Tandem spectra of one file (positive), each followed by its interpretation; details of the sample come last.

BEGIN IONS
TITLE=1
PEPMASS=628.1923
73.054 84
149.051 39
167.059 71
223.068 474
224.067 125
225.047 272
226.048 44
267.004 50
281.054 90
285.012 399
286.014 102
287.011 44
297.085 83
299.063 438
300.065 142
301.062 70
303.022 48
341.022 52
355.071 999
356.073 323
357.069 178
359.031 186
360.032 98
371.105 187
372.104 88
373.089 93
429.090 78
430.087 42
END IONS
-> Likely siloxane background ion. (p = 0.95). Retention time: 457 s.

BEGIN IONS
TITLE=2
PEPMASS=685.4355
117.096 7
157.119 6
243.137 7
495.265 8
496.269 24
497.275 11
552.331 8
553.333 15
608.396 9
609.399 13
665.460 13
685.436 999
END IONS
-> Likely Tris(2,4-di-tert-butylphenyl)phosphate, CC(C)(C)c1ccc(OP(=O)(Oc2ccc(C(C)(C)C)cc2C(C)(C)C)Oc2ccc(C(C)(C)C)cc2C(C)(C)C)c(C(C)(C)C)c1 (C42H63O4P, [M+Na]+). Likely class: Organic phosphoric acids and derivatives. Another ion of the same compound would help confirm this. (p = 0.75). Retention time: 467 s.
Peak assignments: 497.275 C28H43NaO4P+; 609.399 C36H59NaO4P+; 685.436 C42H63NaO4P+ precursor

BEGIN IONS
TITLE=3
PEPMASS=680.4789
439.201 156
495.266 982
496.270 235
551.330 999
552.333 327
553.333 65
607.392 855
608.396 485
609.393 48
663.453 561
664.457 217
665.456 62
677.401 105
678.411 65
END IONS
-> Ion formula probably C42H67NO4P+. Likely class: Organic phosphoric acids and derivatives. (p = 0.86). Retention time: 470 s.
Peak assignments: 439.201 C26H32O4P+; 495.266 C30H40O4P+; 551.330 C34H48O4P+; 607.392 C38H56O4P+; 663.453 C42H64O4P+

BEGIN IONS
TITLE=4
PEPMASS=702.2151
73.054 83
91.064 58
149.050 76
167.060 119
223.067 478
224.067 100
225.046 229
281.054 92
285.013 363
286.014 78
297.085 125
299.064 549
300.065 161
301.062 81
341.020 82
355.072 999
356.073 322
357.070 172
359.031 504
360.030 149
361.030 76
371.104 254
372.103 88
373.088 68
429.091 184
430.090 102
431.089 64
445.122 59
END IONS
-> Likely siloxane background ion. (p = 0.95). Retention time: 485 s.

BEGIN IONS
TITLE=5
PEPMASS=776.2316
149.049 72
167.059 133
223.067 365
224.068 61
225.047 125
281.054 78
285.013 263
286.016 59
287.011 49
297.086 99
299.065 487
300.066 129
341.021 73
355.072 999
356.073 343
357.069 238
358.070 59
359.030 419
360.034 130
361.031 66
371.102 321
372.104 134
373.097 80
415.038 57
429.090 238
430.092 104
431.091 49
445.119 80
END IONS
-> Likely siloxane background ion. (p = 0.95). Retention time: 510 s.

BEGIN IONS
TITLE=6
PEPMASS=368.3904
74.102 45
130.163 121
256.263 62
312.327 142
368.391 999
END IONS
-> C24H50NO+; most likely C24H49NO as [M+H]+. No structure assigned. Likely class: Fatty Acyls. (p = 0.89). Retention time: 530 s.
Chance of each structure for C24H49NO [M+H]+: N,N-dibutylhexadecanamide, CCCCCCCCCCCCCCCC(=O)N(CCCC)CCCC (0.27); N-octylhexadecanamide, CCCCCCCCCCCCCCCC(=O)NCCCCCCCC (0.08); CCCCCCCCCCCCCCCC(=O)N(CC(C)C)CC(C)C (in silico) (0.03); none of these (0.62)
Peak assignments: 256.263 C16H34NO+; 312.327 C20H42NO+; 368.391 C24H50NO+ precursor

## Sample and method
Organism: Staphylococcus aureus
Instrument: maXis
Preparation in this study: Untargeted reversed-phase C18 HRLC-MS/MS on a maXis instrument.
Sample: medium: RPMI; method: RP-C18 untargeted LC-MS/MS, maXis
Data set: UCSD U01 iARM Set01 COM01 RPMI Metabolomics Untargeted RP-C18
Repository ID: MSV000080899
